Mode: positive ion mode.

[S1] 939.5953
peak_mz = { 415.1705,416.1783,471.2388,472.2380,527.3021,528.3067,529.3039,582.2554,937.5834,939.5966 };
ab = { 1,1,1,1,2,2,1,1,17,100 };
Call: Tentative composition C56H84NaO10+. This ion alone may not settle the call. RT = 8.7 min

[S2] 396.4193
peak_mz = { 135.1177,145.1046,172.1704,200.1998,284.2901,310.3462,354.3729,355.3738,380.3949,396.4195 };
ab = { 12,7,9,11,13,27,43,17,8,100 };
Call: Tentative composition C26H54NO+. RT = 9.3 min

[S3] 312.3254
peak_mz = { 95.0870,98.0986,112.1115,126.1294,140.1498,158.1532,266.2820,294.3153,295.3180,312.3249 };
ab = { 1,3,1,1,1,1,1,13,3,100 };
ann = ["","","C7H14N+","","","","","C20H40N+","","C20H42NO+ (precursor)"]
Call: Ion C20H42NO+, likely [M+H]+ of C20H41NO; structure open. A better scan would help confirm this. (p = 0.74). RT = 9.0 min

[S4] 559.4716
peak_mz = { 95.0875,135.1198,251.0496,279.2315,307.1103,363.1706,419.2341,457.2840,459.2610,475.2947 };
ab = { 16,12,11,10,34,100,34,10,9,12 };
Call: Tentative composition C36H63O4+. A better scan would help confirm this. Some main peaks are unassigned, so the spectrum may be mixed. RT = 8.8 min

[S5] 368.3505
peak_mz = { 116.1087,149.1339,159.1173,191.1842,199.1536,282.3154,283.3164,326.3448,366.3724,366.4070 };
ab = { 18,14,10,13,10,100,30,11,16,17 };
ann = ["","C11H17+","C12H15+","","","C19H40N+","","C21H44NO+","",""]
Call: Tentative composition C23H46NO2+. (p = 0.57). RT = 9.0 min

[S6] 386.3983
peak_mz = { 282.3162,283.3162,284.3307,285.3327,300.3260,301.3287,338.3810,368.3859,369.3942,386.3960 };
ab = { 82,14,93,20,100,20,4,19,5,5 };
ann = ["C19H40N+","","C19H42N+","","C19H42NO+","","C23H48N+","","","C24H52NO2+ (precursor)"]
Call: Ion C24H52NO2+, likely [M+H]+ of C24H51NO2; structure open. (p = 0.72). RT = 9.4 min

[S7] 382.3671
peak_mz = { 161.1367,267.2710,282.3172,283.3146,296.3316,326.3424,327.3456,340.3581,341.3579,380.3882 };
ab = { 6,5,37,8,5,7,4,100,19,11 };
ann = ["","C18H35O+","C19H40N+","","C20H42N+","C21H44NO+","","C22H46NO+","",""]
Call: Ion C24H48NO2+, likely [M+H]+ of C24H47NO2; structure open. (p = 0.87). RT = 9.3 min

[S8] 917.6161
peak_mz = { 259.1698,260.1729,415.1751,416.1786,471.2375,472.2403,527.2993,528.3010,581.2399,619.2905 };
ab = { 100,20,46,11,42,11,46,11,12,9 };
ann = ["C17H23O2+","","C23H27O7+","","C27H35O7+","","C31H43O7+","","C32H37O10+","C36H43O9+"]
Call: Likely CC(C)(C)c1cc(CCC(=O)OCC(CO)(COC(=O)CCc2cc(C(C)(C)C)c(O)c(C(C)(C)C)c2)COC(=O)CCc2cc(C(C)(C)C)c(O)c(C(C)(C)C)c2)cc(C(C)(C)C)c1O (C56H84O10, [M+H]+). (p = 0.73). RT = 8.7 min.
Possible structures for C56H84O10 [M+H]+ (probability): CC(C)(C)c1cc(CCC(=O)OCC(CO)(COC(=O)CCc2cc(C(C)(C)C)c(O)c(C(C)(C)C)c2)COC(=O)CCc2cc(C(C)(C)C)c(O)c(C(C)(C)C)c2)cc(C(C)(C)C)c1O: 0.73 | none of these: 0.27

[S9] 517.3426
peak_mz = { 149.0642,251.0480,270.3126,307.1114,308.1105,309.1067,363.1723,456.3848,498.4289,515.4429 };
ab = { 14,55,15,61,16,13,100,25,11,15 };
ann = ["","C12H12O4P+","","C16H20O4P+","","","C20H28O4P+","","",""]
Call: Ion C31H50O4P+, likely [M+H]+ of C31H49O4P; structure open. A better scan would help confirm this. (p = 0.88). RT = 8.9 min.
Possible structures for C31H49O4P [M+H]+ (probability): CC(C)OP(=O)(Oc1ccc(C(C)(C)C)cc1C(C)(C)C)Oc1ccc(C(C)(C)C)cc1C(C)(C)C (in silico): 0.13 | CCCOP(=O)(Oc1ccc(C(C)(C)C)cc1C(C)(C)C)Oc1ccc(C(C)(C)C)cc1C(C)(C)C (in silico): 0.06 | none of these: 0.81

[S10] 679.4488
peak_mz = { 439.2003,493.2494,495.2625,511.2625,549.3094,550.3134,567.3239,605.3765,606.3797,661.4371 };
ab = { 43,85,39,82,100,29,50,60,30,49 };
ann = ["","C30H38O4P+","","C30H40O5P+","","","C34H48O5P+","C38H54O4P+","","C42H62O4P+"]
Call: Tentative composition C42H64O5P+. (p = 0.51). RT = 9.2 min

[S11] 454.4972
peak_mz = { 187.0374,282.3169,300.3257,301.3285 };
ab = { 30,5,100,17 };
ann = ["","C19H40N+","C19H42NO+",""]
Call: Tentative composition C30H64NO+. (p = 0.81). RT = 9.2 min

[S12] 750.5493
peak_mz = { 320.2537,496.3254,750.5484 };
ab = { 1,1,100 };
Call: Probably HexCer 35:2;O3, C41H77NO9, as [M+Na]+. (p = 0.82). RT = 8.8 min

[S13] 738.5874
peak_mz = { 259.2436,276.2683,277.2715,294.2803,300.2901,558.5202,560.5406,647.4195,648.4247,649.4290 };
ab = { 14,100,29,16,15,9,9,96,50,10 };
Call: The ion is C43H80NO8+. Some main peaks are unassigned, so the spectrum may be mixed. RT = 9.3 min

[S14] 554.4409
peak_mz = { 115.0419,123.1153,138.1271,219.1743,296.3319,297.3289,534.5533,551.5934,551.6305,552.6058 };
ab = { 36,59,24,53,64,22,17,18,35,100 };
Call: No confident formula. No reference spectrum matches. RT = 9.4 min

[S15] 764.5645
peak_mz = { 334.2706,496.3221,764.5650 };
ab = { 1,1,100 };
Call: Tentative composition C42H79NNaO9+. A better scan would help confirm this. RT = 9.0 min

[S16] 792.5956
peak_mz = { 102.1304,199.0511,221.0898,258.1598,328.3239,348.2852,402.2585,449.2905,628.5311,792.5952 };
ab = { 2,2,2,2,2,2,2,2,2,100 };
ann = ["","","","C15H23NaO2+•","C20H42NO2+","","","C24H42NaO6+","C38H71NNaO4+","C44H83NNaO9+ (precursor)"]
Call: Tentative composition C44H83NNaO9+. This ion alone may not settle the call. (p = 0.78). RT = 9.5 min

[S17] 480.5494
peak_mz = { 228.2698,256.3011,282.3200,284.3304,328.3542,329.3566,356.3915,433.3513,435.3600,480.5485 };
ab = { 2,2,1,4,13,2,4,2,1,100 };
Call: Tentative composition C33H70N+. RT = 8.9 min

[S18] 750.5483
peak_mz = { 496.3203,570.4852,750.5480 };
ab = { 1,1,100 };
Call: Tentative composition C41H77NNaO9+. A better scan would help confirm this. RT = 8.8 min

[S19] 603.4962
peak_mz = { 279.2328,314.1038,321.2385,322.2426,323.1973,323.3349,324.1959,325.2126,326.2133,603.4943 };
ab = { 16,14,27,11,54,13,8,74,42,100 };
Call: No confident formula. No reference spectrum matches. RT = 9.5 min

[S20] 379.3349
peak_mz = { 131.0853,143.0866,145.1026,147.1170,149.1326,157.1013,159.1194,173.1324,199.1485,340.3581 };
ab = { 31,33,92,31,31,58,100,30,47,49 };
ann = ["C10H11+","C11H11+","C11H13+","C11H15+","C11H17+","C12H13+","","C13H17+","C15H19+",""]
Call: The ion is C28H43+. Class: Steroids and steroid derivatives. (p = 0.96). RT = 9.2 min

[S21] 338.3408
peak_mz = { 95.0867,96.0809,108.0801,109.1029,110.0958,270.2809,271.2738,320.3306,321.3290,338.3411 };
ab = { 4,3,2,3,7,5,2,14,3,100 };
ann = ["C7H11+","C6H10N+","C7H10N+","","C7H12N+","C17H36NO+","","C22H42N+","","C22H44NO+ (precursor)"]
Call: Tentative composition C22H44NO+. (p = 0.84). RT = 9.0 min

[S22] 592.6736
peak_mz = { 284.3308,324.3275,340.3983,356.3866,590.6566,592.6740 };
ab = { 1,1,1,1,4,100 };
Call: The ion is C41H86N+. A better scan would help confirm this. RT = 9.1 min

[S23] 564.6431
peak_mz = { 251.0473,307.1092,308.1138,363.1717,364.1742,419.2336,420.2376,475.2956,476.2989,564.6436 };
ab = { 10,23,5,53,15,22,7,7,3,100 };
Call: Tentative composition C39H82N+. A better scan would help confirm this. Some main peaks are unassigned, so the spectrum may be mixed. RT = 8.8 min

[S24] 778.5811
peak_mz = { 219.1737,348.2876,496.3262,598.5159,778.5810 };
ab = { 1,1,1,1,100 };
ann = ["","C20H39NNaO2+","","C37H69NNaO3+","C43H81NNaO9+ (precursor)"]
Call: A weak lead: HexCer 37:2;O3, C43H81NO9, [M+Na]+. A better scan would help confirm this. (p = 0.68). RT = 9.3 min

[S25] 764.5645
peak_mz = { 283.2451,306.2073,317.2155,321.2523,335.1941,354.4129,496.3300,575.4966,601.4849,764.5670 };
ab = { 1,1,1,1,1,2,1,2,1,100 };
ann = ["","C18H28NO3+","C23H27N+•","","","C24H52N+","C27H46NO7+","C36H65NO4+•","","C42H79NNaO9+ (precursor)"]
Call: Ion C42H79NNaO9+, likely [M+Na]+ of C42H79NO9; structure open. A better scan would help confirm this. (p = 0.77). RT = 9.0 min

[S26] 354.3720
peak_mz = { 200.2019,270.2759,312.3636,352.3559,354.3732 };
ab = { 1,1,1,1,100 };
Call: The ion is C23H48NO+. A better scan would help confirm this. RT = 9.3 min

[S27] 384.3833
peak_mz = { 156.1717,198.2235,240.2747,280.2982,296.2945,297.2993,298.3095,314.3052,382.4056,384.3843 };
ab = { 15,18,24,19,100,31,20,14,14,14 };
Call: The ion is C24H50NO2+. A better scan would help confirm this. RT = 9.0 min

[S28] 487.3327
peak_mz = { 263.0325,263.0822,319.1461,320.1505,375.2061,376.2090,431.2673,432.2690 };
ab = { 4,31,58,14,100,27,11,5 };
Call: Tentative composition C30H48O3P+. A better scan would help confirm this. RT = 8.6 min

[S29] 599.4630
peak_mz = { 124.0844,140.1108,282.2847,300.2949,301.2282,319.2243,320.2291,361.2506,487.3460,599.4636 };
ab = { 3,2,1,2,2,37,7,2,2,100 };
ann = ["","","","","","C18H32NaO3+","","","","C36H64NaO5+ (precursor)"]
Call: Tentative composition C36H64NaO5+. This ion alone may not settle the call. (p = 0.84). RT = 8.8 min

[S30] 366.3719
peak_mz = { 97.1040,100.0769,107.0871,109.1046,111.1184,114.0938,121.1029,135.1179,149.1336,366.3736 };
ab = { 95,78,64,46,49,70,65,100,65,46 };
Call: A weak lead: FA 24:1 amide, C24H47NO, [M+H]+. RT = 8.9 min

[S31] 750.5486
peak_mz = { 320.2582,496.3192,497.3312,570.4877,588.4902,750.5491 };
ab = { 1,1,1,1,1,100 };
ann = ["","","","C35H65NNaO3+","","C41H77NNaO9+ (precursor)"]
Call: Ion C41H77NNaO9+, likely [M+Na]+ of C41H77NO9; structure open. Class: Sphingolipids. (p = 0.84). RT = 8.8 min

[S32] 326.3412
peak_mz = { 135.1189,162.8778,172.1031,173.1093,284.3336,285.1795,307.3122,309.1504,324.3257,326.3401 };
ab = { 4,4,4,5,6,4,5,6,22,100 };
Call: Mass differences fit C2H2O to 284.3336. Ranked ion formulas (unconfirmed): C21H44NO+ 0.09. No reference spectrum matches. RT = 8.8 min

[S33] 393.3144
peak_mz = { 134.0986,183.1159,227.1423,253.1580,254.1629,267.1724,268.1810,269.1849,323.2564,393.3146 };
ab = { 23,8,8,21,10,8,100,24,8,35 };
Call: Tentative composition C28H41O+. A better scan would help confirm this. RT = 9.0 min

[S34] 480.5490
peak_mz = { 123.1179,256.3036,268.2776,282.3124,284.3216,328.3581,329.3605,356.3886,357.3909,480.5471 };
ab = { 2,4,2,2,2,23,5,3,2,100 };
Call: By mass alone: 123.1179 C9H15+. No confident formula. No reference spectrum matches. RT = 9.3 min

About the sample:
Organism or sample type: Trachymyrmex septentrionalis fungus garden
MS platform: maXis
Extract: dichloromethane:methanol 2:1
Material: fungus garden
Method: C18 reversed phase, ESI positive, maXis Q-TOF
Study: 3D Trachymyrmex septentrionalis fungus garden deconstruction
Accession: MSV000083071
